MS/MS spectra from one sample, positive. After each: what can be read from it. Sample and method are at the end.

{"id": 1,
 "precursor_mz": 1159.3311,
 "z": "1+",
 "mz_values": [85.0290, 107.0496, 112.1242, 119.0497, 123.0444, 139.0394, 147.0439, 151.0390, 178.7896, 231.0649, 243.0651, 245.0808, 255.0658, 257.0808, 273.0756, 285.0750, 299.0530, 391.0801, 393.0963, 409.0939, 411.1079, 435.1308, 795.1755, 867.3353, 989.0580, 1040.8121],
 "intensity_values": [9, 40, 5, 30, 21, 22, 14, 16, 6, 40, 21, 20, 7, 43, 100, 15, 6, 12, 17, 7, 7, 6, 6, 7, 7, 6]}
C57H59O26+; most likely C57H58O26 as [M+H]+. No structure assigned. (p = 0.81). It comes off at 2.0 min.
Peaks:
- 85.0290 C4H5O2+
- 107.0496 C7H7O+
- 119.0497 C8H7O+
- 123.0444 C7H7O2+
- 139.0394 C7H7O3+
- 147.0439 C9H7O2+
- 151.0390 C8H7O3+
- 231.0649 C13H11O4+
- 243.0651 C14H11O4+
- 245.0808 C14H13O4+
- 255.0658 C15H11O4+
- 257.0808 C15H13O4+
- 273.0756 C15H13O5+
- 285.0750 C16H13O5+
- 391.0801 C22H15O7+
- 393.0963 C22H17O7+
- 409.0939 C22H17O8+
- 411.1079 C22H19O8+
- 435.1308 C21H23O10+
- 795.1755 C38H35O19+
- 867.3353 C52H51O12+

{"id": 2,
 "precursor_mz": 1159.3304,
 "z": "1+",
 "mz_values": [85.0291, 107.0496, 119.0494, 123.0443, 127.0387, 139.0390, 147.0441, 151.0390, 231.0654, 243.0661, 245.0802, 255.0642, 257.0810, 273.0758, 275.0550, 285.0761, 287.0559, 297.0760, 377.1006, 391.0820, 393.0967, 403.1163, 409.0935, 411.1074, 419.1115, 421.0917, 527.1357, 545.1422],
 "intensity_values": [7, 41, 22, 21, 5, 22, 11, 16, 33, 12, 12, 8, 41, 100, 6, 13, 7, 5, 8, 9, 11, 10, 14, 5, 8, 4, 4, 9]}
C57H59O26+; most likely C57H58O26 as [M+H]+. No structure assigned. (p = 0.81). It comes off at 4.0 min.
Peaks:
- 85.0291 C4H5O2+
- 107.0496 C7H7O+
- 119.0494 C8H7O+
- 123.0443 C7H7O2+
- 127.0387 C6H7O3+
- 139.0390 C7H7O3+
- 147.0441 C9H7O2+
- 151.0390 C8H7O3+
- 231.0654 C13H11O4+
- 243.0661 C14H11O4+
- 245.0802 C14H13O4+
- 257.0810 C15H13O4+
- 273.0758 C15H13O5+
- 275.0550 C14H11O6+
- 285.0761 C16H13O5+
- 287.0559 C15H11O6+
- 297.0760 C17H13O5+
- 377.1006 C22H17O6+
- 391.0820 C22H15O7+
- 393.0967 C22H17O7+
- 403.1163 C24H19O6+
- 409.0935 C22H17O8+
- 411.1074 C22H19O8+
- 419.1115 C24H19O7+

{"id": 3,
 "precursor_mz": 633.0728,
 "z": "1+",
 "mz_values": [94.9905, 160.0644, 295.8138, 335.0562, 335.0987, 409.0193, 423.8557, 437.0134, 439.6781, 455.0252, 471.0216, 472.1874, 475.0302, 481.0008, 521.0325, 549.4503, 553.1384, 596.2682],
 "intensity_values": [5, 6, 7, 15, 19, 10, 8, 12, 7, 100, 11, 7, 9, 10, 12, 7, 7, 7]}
Ion formula probably C27H21O18+. (p = 0.51). It comes off at 2.8 min.
Peaks:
- 335.0562 C19H11O6+
- 455.0252 C21H11O12+ (loss of C6H10O6)
- 471.0216 C21H11O13+ (loss of C6H10O5)

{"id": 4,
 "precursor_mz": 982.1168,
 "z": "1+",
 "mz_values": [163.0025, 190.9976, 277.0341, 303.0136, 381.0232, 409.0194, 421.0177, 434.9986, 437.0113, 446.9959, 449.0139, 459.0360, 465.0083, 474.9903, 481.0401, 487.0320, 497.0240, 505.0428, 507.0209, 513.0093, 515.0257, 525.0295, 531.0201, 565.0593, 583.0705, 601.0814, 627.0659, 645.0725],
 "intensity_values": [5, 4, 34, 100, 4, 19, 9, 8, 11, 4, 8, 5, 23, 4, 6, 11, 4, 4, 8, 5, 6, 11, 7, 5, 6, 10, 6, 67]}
C42H32NO27+; most likely C42H28O27 as [M+NH4]+. No structure assigned. Class: Tannins. (p = 0.83). It comes off at 3.6 min.
Peaks:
- 277.0341 C13H9O7+
- 481.0401 C23H13O12+
- 565.0593 C27H17O14+
- 583.0705 C27H19O15+
- 601.0814 C27H21O16+
- 645.0725 C28H21O18+

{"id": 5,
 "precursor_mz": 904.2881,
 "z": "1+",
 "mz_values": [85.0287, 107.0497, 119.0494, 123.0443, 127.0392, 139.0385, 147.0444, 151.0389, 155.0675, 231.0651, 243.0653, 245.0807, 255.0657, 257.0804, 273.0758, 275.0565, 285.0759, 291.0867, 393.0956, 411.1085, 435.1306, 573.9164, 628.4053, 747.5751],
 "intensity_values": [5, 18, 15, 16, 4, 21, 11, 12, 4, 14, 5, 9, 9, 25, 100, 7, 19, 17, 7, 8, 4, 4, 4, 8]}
C42H50NO21+; most likely C42H46O21 as [M+NH4]+. No structure assigned. Class: Flavonoids. (p = 0.82). It comes off at 3.5 min.
Peaks:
- 85.0287 C4H5O2+
- 107.0497 C7H7O+
- 119.0494 C8H7O+
- 123.0443 C7H7O2+
- 127.0392 C6H7O3+
- 139.0385 C7H7O3+
- 147.0444 C9H7O2+
- 151.0389 C8H7O3+
- 231.0651 C13H11O4+
- 243.0653 C14H11O4+
- 245.0807 C14H13O4+
- 255.0657 C15H11O4+
- 257.0804 C15H13O4+
- 273.0758 C15H13O5+
- 275.0565 C14H11O6+
- 285.0759 C16H13O5+
- 291.0867 C15H15O6+
- 393.0956 C22H17O7+
- 411.1085 C22H19O8+
- 435.1306 C21H23O10+

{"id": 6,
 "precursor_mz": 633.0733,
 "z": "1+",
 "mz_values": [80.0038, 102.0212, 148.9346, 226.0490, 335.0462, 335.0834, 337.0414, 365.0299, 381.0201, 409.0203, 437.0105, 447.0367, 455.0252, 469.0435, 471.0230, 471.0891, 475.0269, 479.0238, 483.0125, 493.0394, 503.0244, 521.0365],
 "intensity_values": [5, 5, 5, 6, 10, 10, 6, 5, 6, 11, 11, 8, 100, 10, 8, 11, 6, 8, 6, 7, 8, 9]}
Ion formula probably C27H21O18+. (p = 0.51). It comes off at 2.1 min.
Peaks:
- 337.0414 C11H13O12+
- 455.0252 C21H11O12+ (loss of C6H10O6)
- 493.0394 C24H13O12+ (loss of C3H8O6)
- 521.0365 C25H13O13+ (loss of C2H8O5)

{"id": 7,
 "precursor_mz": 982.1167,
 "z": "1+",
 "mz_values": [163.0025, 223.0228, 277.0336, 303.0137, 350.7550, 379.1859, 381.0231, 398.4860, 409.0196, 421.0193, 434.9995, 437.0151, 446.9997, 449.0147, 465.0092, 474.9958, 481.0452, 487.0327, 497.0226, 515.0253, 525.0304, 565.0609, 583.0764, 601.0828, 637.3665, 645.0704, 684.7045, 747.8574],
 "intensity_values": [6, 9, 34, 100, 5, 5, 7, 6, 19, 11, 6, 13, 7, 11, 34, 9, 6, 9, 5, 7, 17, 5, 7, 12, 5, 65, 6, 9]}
C42H32NO27+; most likely C42H28O27 as [M+NH4]+. No structure assigned. Class: Tannins. (p = 0.82). It comes off at 2.1 min.
Peaks:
- 277.0336 C13H9O7+
- 481.0452 C16H17O17+
- 565.0609 C27H17O14+
- 601.0828 C27H21O16+

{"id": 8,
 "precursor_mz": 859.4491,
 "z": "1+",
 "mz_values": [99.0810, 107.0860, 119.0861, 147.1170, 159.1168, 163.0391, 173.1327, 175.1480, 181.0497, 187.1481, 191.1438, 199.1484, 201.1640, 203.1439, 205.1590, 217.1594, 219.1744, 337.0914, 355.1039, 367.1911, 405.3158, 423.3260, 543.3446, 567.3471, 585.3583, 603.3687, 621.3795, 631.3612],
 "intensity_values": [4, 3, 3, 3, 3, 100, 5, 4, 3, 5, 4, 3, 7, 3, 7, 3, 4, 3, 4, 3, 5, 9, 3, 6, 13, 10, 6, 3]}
Ion formula probably C46H67O15+. This ion alone may not settle the call. (p = 0.68). It comes off at 5.3 min.
Peaks:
- 163.0391 C9H7O3+
- 173.1327 C13H17+
- 187.1481 C14H19+
- 201.1640 C15H21+
- 205.1590 C14H21O+
- 355.1039 C16H19O9+
- 405.3158 C29H41O+
- 423.3260 C29H43O2+
- 585.3583 C38H49O5+
- 603.3687 C38H51O6+
- 621.3795 C38H53O7+

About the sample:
Organism: Quercus muehlenbergii
Mass spectrometer: Orbitrap Fusion
Material: leaf
Setting: botanical garden, adult live plants
Data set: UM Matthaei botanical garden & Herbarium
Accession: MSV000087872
